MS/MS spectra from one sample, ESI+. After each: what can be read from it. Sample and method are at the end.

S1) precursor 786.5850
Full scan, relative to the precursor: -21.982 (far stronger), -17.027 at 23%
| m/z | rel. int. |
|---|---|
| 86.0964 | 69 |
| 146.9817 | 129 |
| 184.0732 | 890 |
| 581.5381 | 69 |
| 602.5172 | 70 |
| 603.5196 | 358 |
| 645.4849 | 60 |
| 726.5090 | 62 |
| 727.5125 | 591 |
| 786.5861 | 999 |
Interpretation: Losses from the precursor: C3H9N to 727.5125. Retention time: 7.1 min. Energy setting: 23.

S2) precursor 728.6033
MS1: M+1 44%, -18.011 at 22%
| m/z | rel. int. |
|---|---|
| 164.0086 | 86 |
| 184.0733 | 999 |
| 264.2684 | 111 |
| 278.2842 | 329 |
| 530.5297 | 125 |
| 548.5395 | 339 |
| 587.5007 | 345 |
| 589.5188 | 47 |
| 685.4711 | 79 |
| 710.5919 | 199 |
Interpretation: Losses from the precursor: H2O to 710.5919, C6H12O6 to 548.5395. Retention time: 7.3 min. Energy setting: 23.

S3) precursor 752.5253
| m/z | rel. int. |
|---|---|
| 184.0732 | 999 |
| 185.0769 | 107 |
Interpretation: C42H75NO8P+; most likely C42H74NO8P as [M+H]+. No structure assigned. This scan alone may not settle the call. Confidence 0.80. The spectrum may be mixed. Retention time: 7.3 min. Energy setting: 23.
Peak assignments: 184.0732 C5H15NO4P+

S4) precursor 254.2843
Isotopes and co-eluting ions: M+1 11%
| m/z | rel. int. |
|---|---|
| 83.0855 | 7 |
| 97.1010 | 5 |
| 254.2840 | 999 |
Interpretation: Ion formula C17H36N+; adduct and structure open. Confidence 0.99. Retention time: 7.4 min. Energy setting: 23.
Peak assignments: 83.0855 C6H11+ loss of C11H25N; 97.1010 C7H13+ loss of C10H23N; 254.2840 precursor

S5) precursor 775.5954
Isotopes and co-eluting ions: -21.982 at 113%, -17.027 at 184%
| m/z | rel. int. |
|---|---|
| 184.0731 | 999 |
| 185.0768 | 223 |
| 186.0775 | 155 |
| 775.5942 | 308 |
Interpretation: Tentatively the lipid PC 34:2 (C42H80NO8P, [M+NH4]+). Another ion of the same compound would help confirm this. Confidence 0.57. Retention time: 7.4 min. Energy setting: 23.
Peak assignments: 184.0731 C5H15NO4P+; 775.5942 precursor

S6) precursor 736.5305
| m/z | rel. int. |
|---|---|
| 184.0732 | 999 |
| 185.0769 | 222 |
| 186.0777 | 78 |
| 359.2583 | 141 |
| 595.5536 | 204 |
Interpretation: C42H75NO7P+; most likely C42H74NO7P as [M+H]+. No structure assigned. Confidence 0.79. The spectrum may be mixed. Retention time: 7.4 min. Energy setting: 23.
Peak assignments: 184.0732 C5H15NO4P+; 359.2583 C23H35O3+

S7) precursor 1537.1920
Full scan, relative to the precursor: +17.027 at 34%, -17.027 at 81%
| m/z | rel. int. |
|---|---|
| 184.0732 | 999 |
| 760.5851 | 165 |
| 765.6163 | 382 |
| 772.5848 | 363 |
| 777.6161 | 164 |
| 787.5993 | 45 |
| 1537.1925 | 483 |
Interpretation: Ion formula C84H168N3O16P2+; adduct and structure open. Another ion of the same compound would help confirm this. Retention time: 7.4 min. Energy setting: 23.

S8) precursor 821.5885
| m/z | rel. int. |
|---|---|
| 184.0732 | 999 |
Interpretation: Best ion formula, uncertain: C47H83NO8P+. Retention time: 7.5 min. Energy setting: 23.

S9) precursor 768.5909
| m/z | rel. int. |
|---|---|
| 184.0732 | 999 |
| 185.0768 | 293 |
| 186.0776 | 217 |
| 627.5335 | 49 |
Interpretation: Best ion formula, uncertain: C44H83NO7P+. Confidence 0.87. The spectrum may be mixed. Retention time: 7.5 min. Energy setting: 23.
Peak assignments: 184.0732 C5H15NO4P+; 627.5335 C41H71O4+ loss of C3H12NO3P

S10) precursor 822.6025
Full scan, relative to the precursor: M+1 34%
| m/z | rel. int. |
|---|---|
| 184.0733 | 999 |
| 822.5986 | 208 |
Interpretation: C47H85NO8P+; most likely C47H84NO8P as [M+H]+. No structure assigned. This scan alone may not settle the call. Confidence 0.89. Retention time: 7.5 min. Energy setting: 23.
Peak assignments: 184.0733 C5H15NO4P+; 822.5986 precursor

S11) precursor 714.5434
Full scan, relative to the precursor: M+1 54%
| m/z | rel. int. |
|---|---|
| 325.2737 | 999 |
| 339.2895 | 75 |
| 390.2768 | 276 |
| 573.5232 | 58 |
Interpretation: Best ion formula, uncertain: C40H77NO7P+. Retention time: 7.6 min. Energy setting: 23.
Peak assignments: 325.2737 C20H37O3+; 339.2895 C21H39O3+; 390.2768 C20H41NO4P+; 573.5232 C38H69O3+ loss of C2H8NO4P

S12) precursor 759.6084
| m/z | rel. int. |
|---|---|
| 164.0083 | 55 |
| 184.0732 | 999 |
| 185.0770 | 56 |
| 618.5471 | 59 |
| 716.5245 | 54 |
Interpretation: Best ion formula, uncertain: C43H85NO7P+. The spectrum may be mixed. Retention time: 7.7 min. Energy setting: 23.

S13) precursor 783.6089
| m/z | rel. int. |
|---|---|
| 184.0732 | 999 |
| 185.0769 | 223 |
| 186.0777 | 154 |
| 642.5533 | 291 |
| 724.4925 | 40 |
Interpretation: Best ion formula, uncertain: C45H85NO7P+. What was isolated is the M+1 isotope of that ion. Confidence 0.83. The spectrum may be mixed. Retention time: 7.8 min. Energy setting: 23.

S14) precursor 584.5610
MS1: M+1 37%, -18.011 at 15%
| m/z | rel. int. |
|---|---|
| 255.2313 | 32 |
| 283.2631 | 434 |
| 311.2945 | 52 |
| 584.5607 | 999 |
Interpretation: C36H74NO4+; most likely C36H70O4 as [M+NH4]+. No structure assigned. Confidence 0.98. Retention time: 7.9 min. Energy setting: 23.
Peak assignments: 255.2313 C16H31O2+; 283.2631 C18H35O2+; 311.2945 C20H39O2+; 584.5607 precursor
Candidates for C36H70O4 [M+NH4]+, with the chance of each: 14% octadecanoyl octadecaneperoxoate, CCCCCCCCCCCCCCCCCC(=O)OOC(=O)CCCCCCCCCCCCCCCCC; 4% 2-hexadecanoyloxyicosanoic acid, CCCCCCCCCCCCCCCCCCC(OC(=O)CCCCCCCCCCCCCCC)C(=O)O; 82% other

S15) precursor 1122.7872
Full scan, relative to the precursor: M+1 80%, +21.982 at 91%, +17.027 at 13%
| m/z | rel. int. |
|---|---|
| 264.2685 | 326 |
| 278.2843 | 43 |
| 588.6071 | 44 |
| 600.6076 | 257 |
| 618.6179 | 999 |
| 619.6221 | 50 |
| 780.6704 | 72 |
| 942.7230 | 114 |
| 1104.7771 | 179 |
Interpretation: C59H112NO18+; most likely C59H111NO18 as [M+H]+. No structure assigned. Confidence 0.97. Retention time: 7.9 min. Energy setting: 23.
Peak assignments: 264.2685 C18H34N+; 278.2843 C19H36N+; 618.6179 C41H80NO2+; 780.6704 C47H90NO7+; 942.7230 C53H100NO12+ loss of C6H12O6; 1104.7771 C59H110NO17+ loss of H2O
Candidates for C59H111NO18 [M+H]+, with the chance of each: 12% CCCCCCCCCCCCCC=CC(O)C(COC1OC(CO)C(OC2OC(CO)C(OC3OC(CO)C(O)C(O)C3O)C(O)C2O)C(O)C1O)NC(=O)CCCCCCCCCCCCCCCCCCCCCC; 10% iGb3Cer d18:1/23:0, CCCCCCCCCCCCCC=CC(O)C(COC1OC(CO)C(OC2OC(CO)C(O)C(OC3OC(CO)C(O)C(O)C3O)C2O)C(O)C1O)NC(=O)CCCCCCCCCCCCCCCCCCCCCC; 9% CCCCCCCCCCCCCC=CC(O)C(COC1OC(COC2OC(CO)C(OC3OC(CO)C(O)C(O)C3O)C(O)C2O)C(O)C(O)C1O)NC(=O)CCCCCCCCCCCCCCCCCCCCCC (in silico); 3% CCCCCCCCCCCCCCC=CC(O)C(COC1OC(COC2OC(CO)C(OC3OC(CO)C(O)C(O)C3O)C(O)C2O)C(O)C(O)C1O)NC(=O)CCCCCCCCCCCCCCCCCCCCC; 66% other

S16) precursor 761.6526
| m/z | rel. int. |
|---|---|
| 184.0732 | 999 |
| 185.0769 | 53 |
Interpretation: C43H90N2O6P+; most likely C43H89N2O6P as [M+H]+. No structure assigned. Class: Sphingolipids. Confidence 0.86. The spectrum may be mixed. Retention time: 8.0 min. Energy setting: 23.
Peak assignments: 184.0732 C5H15NO4P+

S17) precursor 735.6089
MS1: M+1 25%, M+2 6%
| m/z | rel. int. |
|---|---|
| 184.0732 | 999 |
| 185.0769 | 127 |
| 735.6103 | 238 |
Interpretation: Probably PC O-33:0, C41H84NO7P, as [M+H]+. What was isolated is the M+1 isotope of that ion. Confidence 0.90. Retention time: 8.0 min. Energy setting: 23.

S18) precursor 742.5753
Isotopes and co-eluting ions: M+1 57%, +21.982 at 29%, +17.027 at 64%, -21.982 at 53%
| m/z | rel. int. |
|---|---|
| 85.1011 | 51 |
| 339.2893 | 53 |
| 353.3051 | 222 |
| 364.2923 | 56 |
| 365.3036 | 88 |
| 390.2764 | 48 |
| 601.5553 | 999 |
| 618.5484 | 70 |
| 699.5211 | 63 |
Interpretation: Best ion formula, uncertain: C42H81NO7P+. Confidence 0.58. Retention time: 8.0 min. Energy setting: 23.
Peak assignments: 85.1011 C6H13+; 339.2893 C21H39O3+; 353.3051 C22H41O3+; 390.2764 C20H41NO4P+; 601.5553 C40H73O3+ loss of C2H8NO4P

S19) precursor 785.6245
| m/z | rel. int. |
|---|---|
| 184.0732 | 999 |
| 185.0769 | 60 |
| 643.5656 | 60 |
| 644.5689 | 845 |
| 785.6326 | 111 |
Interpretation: Best ion formula, uncertain: C45H87NO7P+. The spectrum may be mixed. Retention time: 8.1 min. Energy setting: 23.

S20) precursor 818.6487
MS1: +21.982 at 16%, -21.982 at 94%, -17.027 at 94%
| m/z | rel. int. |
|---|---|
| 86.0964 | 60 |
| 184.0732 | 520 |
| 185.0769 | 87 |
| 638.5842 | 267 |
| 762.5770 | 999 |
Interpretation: Losses from the precursor: C6H12O6 to 638.5842. Retention time: 8.1 min. Energy setting: 23.

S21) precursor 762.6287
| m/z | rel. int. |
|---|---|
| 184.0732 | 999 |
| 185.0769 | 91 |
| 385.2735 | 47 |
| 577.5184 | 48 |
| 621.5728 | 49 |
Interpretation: Probably PC O-35:1, C43H86NO7P, as [M+H]+. What was isolated is the M+2 isotope of that ion. Confidence 0.81. The spectrum may be mixed. Retention time: 8.1 min. Energy setting: 23.

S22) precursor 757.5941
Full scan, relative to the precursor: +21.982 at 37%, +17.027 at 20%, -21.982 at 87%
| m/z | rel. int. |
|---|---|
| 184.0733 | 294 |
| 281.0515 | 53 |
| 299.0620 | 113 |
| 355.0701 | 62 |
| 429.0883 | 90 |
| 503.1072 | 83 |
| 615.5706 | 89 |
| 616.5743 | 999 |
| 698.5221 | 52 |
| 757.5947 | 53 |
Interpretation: Best ion formula, uncertain: C43H83NO7P+. What was isolated is the M+1 isotope of that ion. Retention time: 8.2 min. Energy setting: 23.

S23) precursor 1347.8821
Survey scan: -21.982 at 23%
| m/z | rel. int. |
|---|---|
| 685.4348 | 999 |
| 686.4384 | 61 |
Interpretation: Best ion formula, uncertain: C84H126NaO8P2+. Another ion of the same compound would help confirm this. Much of the strong signal is not assigned to this ion. Retention time: 8.2 min. Energy setting: 23.

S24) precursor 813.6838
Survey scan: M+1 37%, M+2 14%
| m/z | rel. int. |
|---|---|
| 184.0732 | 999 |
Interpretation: C47H94N2O6P+; most likely C47H93N2O6P as [M+H]+. No structure assigned. Class: Sphingolipids. Confidence 0.89. Retention time: 8.2 min. Energy setting: 23.
Peak assignments: 184.0732 C5H15NO4P+

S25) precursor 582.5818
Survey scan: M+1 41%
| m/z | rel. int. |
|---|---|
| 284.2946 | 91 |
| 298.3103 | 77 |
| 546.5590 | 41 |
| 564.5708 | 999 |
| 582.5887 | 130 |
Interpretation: Tentatively the lipid Cer 37:0;O2 (C37H75NO3, [M+H]+). Confidence 0.55. Retention time: 8.3 min. Energy setting: 23.
Peak assignments: 284.2946 C18H38NO+; 298.3103 C19H40NO+; 564.5708 C37H74NO2+ loss of H2O; 582.5887 precursor

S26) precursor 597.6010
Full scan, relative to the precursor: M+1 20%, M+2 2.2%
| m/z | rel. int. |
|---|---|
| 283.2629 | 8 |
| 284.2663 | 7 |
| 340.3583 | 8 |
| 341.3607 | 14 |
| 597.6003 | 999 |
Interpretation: Ion formula C38H78NO3+; adduct and structure open. What was isolated is the M+1 isotope of that ion. Retention time: 8.4 min. Energy setting: 23.

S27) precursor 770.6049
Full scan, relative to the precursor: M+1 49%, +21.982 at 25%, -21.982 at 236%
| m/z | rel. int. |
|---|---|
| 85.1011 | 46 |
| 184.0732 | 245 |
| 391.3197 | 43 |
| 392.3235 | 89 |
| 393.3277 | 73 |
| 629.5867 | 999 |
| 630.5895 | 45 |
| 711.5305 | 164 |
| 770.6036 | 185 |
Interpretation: Best ion formula, uncertain: C44H85NO7P+. Confidence 0.72. Retention time: 8.4 min. Energy setting: 23.
Peak assignments: 85.1011 C6H13+; 184.0732 C5H15NO4P+; 391.3197 C25H43O3+; 629.5867 C42H77O3+ loss of C2H8NO4P; 711.5305 C41H76O7P+ loss of C3H9N; 770.6036 precursor

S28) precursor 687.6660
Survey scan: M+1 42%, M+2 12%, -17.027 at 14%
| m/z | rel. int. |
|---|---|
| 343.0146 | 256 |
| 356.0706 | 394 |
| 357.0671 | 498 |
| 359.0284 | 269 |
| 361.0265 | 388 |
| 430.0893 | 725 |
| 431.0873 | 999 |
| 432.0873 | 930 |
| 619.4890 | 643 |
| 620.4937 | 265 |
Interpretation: No confident match or formula. Retention time: 8.4 min. Energy setting: 23.

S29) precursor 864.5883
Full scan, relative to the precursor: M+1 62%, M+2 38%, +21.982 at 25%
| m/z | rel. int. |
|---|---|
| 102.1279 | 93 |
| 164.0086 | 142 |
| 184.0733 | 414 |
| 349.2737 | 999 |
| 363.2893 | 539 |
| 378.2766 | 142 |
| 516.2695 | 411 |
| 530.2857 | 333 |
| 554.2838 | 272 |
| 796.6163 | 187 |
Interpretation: Best ion formula, uncertain: C47H88KNO8P+. Retention time: 8.4 min. Energy setting: 23.
Peak assignments: 102.1279 C6H16N+; 349.2737 C22H37O3+; 363.2893 C23H39O3+

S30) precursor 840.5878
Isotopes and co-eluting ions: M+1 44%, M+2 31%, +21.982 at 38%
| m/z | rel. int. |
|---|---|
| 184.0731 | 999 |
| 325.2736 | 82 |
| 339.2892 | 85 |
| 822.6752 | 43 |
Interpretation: Probably PC 37:1, C45H88NO8P, as [M+K]+. Another ion of the same compound would help confirm this. Confidence 0.81. Retention time: 8.4 min. Energy setting: 23.
Peak assignments: 325.2736 C20H37O3+; 339.2892 C21H39O3+

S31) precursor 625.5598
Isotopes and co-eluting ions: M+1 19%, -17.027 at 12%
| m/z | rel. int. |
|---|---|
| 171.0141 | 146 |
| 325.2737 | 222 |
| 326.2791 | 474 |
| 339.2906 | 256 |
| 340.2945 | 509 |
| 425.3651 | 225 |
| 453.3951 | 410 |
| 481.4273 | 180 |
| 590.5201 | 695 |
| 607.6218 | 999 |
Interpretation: Ion formula C38H74NO5+; adduct and structure open. What was isolated is the M+1 isotope of that ion. Retention time: 8.4 min. Energy setting: 23.

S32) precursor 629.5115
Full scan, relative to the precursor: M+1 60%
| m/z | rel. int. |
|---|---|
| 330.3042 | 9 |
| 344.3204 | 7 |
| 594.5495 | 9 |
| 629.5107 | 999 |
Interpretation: Ion formula C38H70NaO5+; adduct and structure open. Another ion of the same compound would help confirm this. Retention time: 8.4 min. Energy setting: 23.

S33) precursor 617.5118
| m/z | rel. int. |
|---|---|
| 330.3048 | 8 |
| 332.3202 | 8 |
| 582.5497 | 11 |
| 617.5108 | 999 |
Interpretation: Best ion formula, uncertain: C37H70NaO5+. Another ion of the same compound would help confirm this. The spectrum may be mixed. Retention time: 8.6 min. Energy setting: 23.

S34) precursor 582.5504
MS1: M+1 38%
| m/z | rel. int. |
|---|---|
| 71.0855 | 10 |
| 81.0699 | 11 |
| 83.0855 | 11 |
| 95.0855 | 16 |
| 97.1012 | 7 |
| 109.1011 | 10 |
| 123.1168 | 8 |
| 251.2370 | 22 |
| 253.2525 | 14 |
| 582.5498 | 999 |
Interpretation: No annotation. Retention time: 8.6 min. Energy setting: 23.

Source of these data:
Organism: Homo sapiens
Instrument: Thermo Orbitrap Exploris 240
Run details: strain: HFF-hTERT fibroblasts; time: 72 hours post infection; treatment: HCMV infection (TB40/E-GFP); material: cultured fibroblast cells; sample source: Primary human fibroblast cells (HFF)
Title: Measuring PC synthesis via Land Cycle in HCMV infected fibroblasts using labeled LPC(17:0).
